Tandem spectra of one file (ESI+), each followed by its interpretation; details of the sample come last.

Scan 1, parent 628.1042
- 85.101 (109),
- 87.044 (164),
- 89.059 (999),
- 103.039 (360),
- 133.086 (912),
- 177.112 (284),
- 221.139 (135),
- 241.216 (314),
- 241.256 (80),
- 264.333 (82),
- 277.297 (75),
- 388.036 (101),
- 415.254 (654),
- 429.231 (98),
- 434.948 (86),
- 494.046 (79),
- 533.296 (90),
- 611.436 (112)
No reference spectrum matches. No confident formula. Small ions: 133.086 C6H13O3+, 103.039 C4H7O3+, 89.059 C4H9O2+, 87.044 C4H7O2+, 85.101 C6H13+. Commonly read as 133.086 (polyethylene glycol unit), 89.059 (polyethylene glycol unit), though other structures fit. RT = 14.3 min Collision energy 35.

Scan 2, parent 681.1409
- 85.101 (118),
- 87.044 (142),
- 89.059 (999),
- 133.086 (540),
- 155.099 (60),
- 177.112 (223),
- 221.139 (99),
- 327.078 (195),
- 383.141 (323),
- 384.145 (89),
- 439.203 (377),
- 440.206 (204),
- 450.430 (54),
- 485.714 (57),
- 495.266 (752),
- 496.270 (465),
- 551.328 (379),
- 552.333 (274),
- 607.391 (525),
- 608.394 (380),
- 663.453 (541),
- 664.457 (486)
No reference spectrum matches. No confident formula. Small ions: 133.086 C6H13O3+, 89.059 C4H9O2+, 87.044 C4H7O2+, 85.101 C6H13+. Commonly read as 133.086 (polyethylene glycol unit), 89.059 (polyethylene glycol unit), though other structures fit. The spectrum may be mixed. RT = 14.3 min Collision energy 35.

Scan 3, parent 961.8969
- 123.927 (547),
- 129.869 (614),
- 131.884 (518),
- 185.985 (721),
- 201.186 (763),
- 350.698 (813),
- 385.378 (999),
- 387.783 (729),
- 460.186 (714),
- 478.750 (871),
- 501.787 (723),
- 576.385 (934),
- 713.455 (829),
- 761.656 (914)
Ion formula probably C61H118NO6+. The selected precursor is its M+1 isotope peak. RT = 14.3 min Collision energy 35.

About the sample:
Organism or sample type: Homo sapiens
Instrument: Obitrap ID-X Tribrid
Study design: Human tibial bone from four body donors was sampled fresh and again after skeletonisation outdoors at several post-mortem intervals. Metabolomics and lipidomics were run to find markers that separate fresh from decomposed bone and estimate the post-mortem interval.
Decomposition stage: Fresh
Material: tibial bone
Time: 2-10 days (fresh, pre-placement)
Method: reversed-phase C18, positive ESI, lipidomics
Clinical group: deceased body donor
Title: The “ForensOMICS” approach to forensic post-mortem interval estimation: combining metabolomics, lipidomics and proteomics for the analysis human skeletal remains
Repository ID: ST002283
